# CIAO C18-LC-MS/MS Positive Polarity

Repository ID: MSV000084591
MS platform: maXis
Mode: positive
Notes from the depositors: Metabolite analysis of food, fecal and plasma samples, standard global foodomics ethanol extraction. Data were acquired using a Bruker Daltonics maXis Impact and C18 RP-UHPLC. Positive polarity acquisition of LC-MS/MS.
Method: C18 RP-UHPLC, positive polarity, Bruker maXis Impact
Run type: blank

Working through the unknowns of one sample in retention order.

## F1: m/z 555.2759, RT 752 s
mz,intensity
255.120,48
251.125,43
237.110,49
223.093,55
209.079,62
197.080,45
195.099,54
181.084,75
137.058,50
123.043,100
Candidate ion formulas, none certain: C26H44NaO11+, score 0.10.

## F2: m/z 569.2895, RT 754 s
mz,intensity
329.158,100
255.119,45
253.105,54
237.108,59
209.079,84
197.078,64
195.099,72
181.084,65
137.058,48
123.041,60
Candidate ion formulas, none certain: C27H46NaO11+, score 0.08.

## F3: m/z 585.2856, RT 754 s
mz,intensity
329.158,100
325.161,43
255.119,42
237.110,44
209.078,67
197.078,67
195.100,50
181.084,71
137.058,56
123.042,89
Candidate ion formulas, none certain: C27H46NaO12+, score 0.10.

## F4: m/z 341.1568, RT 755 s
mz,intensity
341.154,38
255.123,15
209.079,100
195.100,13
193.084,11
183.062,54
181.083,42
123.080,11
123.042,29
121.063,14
Best ion formula, uncertain: C15H26NaO7+. This ion alone may not settle the call. Confidence 0.87.

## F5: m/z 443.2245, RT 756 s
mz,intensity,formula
255.120,67,
237.145,38,C12H22NaO3+
237.110,70,
223.096,38,
197.079,52,
195.100,43,
183.064,45,
181.084,66,
137.057,51,
123.042,100,
Best ion formula, uncertain: C20H36NaO9+. This ion alone may not settle the call. Confidence 0.79.

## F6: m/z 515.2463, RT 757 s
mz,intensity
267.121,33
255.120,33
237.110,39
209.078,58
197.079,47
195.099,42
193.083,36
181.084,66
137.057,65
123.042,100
Best ion formula, uncertain: C21H35N6O9+. This spectrum alone may not be enough to confirm it. Confidence 0.73.

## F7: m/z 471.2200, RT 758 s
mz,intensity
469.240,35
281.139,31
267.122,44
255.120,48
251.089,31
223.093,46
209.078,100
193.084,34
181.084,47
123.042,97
Candidate ion formulas, none certain: C21H36NaO10+, score 0.13.

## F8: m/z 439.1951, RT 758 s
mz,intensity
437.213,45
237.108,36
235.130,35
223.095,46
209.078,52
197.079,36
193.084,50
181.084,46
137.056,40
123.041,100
No confident match or formula.

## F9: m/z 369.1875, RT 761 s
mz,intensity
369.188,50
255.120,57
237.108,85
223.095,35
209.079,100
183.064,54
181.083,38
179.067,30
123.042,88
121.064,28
Best ion formula, uncertain: C17H30NaO7+. This ion alone may not settle the call. Confidence 0.62.

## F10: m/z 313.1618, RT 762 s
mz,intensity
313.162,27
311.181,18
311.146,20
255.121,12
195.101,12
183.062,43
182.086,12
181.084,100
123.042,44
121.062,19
C14H26NaO6+; most likely C14H26O6 as [M+Na]+. No structure assigned. Confidence 0.76.

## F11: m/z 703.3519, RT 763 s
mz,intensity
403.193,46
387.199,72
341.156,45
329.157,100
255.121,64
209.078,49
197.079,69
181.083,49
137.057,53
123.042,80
Candidate ion formulas, none certain: C32H56NaO15+, score 0.14.

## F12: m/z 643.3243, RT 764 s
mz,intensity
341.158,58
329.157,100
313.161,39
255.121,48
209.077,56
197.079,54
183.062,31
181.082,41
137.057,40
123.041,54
Candidate ion formulas, none certain: C37H48NaO8+, score 0.12.

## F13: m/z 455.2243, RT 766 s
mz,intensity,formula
267.122,63,
255.119,40,
251.126,28,C12H20NaO4+
237.111,28,
223.093,30,
209.078,100,
195.100,33,
181.083,64,
137.058,37,
123.042,97,
C21H36NaO9+; most likely C21H36O9 as [M+Na]+. No structure assigned. A better scan would help confirm this. Confidence 0.74.

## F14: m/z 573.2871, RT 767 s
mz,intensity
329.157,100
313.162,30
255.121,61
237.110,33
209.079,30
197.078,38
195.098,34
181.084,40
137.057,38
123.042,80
Candidate ion formulas, none certain: C26H46NaO12+, score 0.11.

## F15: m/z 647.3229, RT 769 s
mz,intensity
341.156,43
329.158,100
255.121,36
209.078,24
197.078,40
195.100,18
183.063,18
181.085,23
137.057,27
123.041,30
Candidate ion formulas, none certain: C29H52NaO14+, score 0.10.

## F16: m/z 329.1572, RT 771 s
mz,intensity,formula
329.155,19,precursor
255.119,68,
197.077,54,
183.064,100,
181.083,35,
165.053,17,C7H10NaO3+
138.063,17,
137.058,14,
125.023,16,C6H5O3+
123.040,38,
C14H26NaO7+; most likely C14H26O7 as [M+Na]+. No structure assigned. A better scan would help confirm this. Confidence 0.76.

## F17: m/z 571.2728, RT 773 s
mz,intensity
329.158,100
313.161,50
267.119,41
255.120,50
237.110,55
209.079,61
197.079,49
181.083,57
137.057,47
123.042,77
Candidate ion formulas, none certain: C26H44NaO12+, score 0.13.

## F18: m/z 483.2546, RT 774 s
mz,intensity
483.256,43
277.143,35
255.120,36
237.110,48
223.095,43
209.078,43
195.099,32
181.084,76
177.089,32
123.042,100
Best ion formula, uncertain: C23H40NaO9+. A better scan would help confirm this. Confidence 0.61.

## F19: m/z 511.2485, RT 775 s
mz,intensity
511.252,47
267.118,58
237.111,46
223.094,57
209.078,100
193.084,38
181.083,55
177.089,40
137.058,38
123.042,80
Best ion formula, uncertain: C22H35N6O8+. This spectrum alone may not be enough to confirm it. Confidence 0.57.

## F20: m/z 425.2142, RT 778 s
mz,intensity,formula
423.196,45,
295.152,42,
267.120,39,
237.110,63,
223.095,43,
195.100,41,
193.085,49,
181.085,80,
163.074,42,C8H12NaO2+
123.042,100,
C20H34NaO8+; most likely C20H34O8 as [M+Na]+. No structure assigned. A better scan would help confirm this. Confidence 0.86.

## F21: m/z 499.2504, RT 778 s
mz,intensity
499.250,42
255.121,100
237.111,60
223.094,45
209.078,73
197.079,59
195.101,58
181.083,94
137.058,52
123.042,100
Candidate ion formulas, none certain: C23H40NaO10+, score 0.13.

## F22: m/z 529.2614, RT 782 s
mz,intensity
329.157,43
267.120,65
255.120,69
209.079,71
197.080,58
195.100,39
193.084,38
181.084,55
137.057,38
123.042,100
Candidate ion formulas, none certain: C24H42NaO11+, score 0.16.

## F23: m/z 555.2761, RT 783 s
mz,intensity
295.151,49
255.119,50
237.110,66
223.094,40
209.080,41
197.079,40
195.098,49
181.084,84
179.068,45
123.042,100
Candidate ion formulas, none certain: C26H44NaO11+, score 0.11.

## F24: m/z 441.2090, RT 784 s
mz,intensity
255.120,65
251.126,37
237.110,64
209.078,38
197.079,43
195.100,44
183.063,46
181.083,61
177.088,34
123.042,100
Unknown.

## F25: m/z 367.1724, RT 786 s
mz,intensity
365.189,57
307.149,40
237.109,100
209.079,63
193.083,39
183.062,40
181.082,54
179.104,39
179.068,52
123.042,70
Best ion formula, uncertain: C17H28NaO7+. This spectrum alone may not be enough to confirm it. Confidence 0.70.

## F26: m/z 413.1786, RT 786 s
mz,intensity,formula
411.198,33,
283.115,25,C12H20NaO6+
267.121,36,
255.120,55,
223.093,55,
209.078,100,
181.082,34,
137.057,23,
123.042,73,
121.063,32,
C18H30NaO9+; most likely C18H30O9 as [M+Na]+. No structure assigned. A better scan would help confirm this. Confidence 0.76.

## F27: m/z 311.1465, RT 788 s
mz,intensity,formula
311.147,20,precursor
309.165,16,
309.131,31,
251.125,18,C12H20NaO4+ (loss of C2H4O2)
251.091,19,
237.111,21,
183.063,38,
181.083,100,
123.042,35,
121.062,24,
Best ion formula, uncertain: C14H24NaO6+. This spectrum alone may not be enough to confirm it. Confidence 0.54.

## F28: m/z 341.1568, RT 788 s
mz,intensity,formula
341.157,35,precursor
339.140,19,
255.120,17,
211.094,22,C9H16NaO4+
209.079,100,
193.083,17,
183.063,60,
181.083,28,
123.080,19,
123.042,52,
Best ion formula, uncertain: C15H26NaO7+. This ion alone may not settle the call. Confidence 0.86.

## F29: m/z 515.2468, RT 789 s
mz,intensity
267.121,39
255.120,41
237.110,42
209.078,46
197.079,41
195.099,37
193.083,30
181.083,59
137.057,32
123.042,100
Best ion formula, uncertain: C21H35N6O9+. This spectrum alone may not be enough to confirm it. Confidence 0.64.

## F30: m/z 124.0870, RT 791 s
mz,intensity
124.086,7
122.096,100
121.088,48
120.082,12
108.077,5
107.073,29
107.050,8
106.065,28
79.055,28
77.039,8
Best ion formula, uncertain: C6H10N3+. May be an in-source fragment. Much of the strong signal is not assigned to this ion.
